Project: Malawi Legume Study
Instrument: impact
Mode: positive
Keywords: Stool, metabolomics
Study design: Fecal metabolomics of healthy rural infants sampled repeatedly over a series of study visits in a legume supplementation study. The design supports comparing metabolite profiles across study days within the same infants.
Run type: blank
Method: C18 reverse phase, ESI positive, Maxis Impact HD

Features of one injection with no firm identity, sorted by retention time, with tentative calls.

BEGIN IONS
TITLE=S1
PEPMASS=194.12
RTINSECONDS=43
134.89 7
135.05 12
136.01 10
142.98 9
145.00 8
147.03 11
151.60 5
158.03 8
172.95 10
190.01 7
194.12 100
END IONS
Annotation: Ion formula probably C8H20NO2S+. This ion alone may not settle the call.

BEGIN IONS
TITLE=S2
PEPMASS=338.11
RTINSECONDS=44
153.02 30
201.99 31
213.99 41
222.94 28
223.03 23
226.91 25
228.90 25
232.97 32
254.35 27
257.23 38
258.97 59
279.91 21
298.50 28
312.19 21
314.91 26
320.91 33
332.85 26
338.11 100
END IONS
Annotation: Ion formula probably C16H17N3NaO4+. This ion alone may not settle the call.

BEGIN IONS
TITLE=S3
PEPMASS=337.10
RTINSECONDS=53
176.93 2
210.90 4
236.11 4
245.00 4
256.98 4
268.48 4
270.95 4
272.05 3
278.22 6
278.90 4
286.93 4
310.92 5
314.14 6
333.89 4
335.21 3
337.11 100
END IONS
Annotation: Composition C18H18NaO5+; not identified further. This ion alone may not settle the call.

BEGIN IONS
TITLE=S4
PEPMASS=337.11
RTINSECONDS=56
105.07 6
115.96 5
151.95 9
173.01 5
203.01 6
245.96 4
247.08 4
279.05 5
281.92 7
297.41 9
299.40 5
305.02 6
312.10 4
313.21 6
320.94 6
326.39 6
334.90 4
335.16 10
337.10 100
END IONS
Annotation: Ion formula probably C18H18NaO5+. This ion alone may not settle the call.

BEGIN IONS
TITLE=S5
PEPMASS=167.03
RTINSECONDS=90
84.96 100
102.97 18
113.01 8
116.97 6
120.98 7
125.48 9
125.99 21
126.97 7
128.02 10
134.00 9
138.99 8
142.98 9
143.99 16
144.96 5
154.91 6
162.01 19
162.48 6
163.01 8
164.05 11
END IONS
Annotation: Likely inorganic or metal-containing ion. A better scan would help confirm this.

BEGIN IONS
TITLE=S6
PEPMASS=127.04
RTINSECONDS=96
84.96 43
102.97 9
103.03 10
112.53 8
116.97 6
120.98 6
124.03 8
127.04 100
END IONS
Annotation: Likely inorganic or metal-containing ion. A better scan would help confirm this.

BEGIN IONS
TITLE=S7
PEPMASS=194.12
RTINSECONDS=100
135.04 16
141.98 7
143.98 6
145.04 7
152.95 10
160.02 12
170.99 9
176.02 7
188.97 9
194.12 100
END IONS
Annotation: Ion formula probably C11H16NO2+. A better scan would help confirm this.

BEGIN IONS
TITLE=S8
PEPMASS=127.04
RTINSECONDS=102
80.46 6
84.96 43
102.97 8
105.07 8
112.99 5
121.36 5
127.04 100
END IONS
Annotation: Likely inorganic or metal-containing ion. A better scan would help confirm this.

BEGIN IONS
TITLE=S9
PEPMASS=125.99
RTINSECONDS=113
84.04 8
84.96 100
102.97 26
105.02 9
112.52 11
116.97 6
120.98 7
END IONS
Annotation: Probably not a sample metabolite as such: iron adduct ion, FeC3H6N2+. A better scan would help confirm this.

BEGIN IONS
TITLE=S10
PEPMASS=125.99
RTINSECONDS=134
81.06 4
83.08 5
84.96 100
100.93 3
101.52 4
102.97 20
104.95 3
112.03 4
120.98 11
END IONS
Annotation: Probably not a sample metabolite as such: calcium adduct ion, CaC3H4NO2+. A better scan would help confirm this.

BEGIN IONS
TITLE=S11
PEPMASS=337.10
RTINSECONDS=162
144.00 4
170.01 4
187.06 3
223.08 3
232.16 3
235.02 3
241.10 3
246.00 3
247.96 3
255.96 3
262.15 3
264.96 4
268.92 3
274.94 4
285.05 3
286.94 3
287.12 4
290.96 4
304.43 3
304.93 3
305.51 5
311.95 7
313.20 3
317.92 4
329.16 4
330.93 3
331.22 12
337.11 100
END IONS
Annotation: Ion formula probably C18H18NaO5+. This ion alone may not settle the call.

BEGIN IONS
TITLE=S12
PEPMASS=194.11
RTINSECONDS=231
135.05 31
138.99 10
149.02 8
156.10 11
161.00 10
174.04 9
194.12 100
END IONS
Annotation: Ion formula probably C9H17NNaO2+. A better scan would help confirm this.

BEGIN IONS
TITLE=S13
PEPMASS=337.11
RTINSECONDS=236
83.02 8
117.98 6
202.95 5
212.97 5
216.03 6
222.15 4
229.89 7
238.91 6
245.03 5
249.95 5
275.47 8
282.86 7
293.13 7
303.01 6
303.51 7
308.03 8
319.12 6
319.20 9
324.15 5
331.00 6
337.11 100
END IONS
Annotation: Ion formula probably C18H18NaO5+. This ion alone may not settle the call.

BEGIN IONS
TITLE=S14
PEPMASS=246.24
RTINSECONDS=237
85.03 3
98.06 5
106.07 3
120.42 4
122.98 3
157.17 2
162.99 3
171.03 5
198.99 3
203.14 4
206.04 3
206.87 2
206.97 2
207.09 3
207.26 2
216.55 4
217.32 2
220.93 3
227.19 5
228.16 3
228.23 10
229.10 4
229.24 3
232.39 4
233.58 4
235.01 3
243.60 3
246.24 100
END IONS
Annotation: Ion formula probably C14H32NO2+. A better scan would help confirm this.

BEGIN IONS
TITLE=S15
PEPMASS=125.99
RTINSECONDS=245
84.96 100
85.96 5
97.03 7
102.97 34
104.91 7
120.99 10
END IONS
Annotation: Probably not a sample metabolite as such: iron adduct ion, FeC3H6N2+. A better scan would help confirm this.

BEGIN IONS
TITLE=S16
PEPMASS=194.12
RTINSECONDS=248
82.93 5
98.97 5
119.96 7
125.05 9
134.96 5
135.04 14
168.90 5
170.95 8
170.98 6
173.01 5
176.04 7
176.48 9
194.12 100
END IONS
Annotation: Ion formula probably C11H16NO2+. A better scan would help confirm this.

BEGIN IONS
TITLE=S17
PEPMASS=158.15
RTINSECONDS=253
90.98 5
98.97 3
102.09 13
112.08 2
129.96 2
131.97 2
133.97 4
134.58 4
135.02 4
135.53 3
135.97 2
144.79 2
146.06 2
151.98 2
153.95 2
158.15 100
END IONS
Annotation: Ion formula probably C9H20NO+. A better scan would help confirm this.

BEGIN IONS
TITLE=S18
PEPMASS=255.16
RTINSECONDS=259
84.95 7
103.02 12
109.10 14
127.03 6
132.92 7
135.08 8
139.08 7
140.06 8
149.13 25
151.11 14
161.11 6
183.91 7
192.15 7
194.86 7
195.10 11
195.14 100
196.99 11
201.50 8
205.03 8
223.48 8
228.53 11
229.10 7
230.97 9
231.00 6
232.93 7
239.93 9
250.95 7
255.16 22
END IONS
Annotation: Ion formula probably C12H24NaO4+. A better scan would help confirm this.

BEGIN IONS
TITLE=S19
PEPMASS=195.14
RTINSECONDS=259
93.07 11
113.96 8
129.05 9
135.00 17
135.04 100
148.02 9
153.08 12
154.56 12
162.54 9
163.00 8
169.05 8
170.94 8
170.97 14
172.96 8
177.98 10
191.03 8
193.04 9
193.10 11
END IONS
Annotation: Ion formula probably C12H19O2+. May be an in-source fragment.
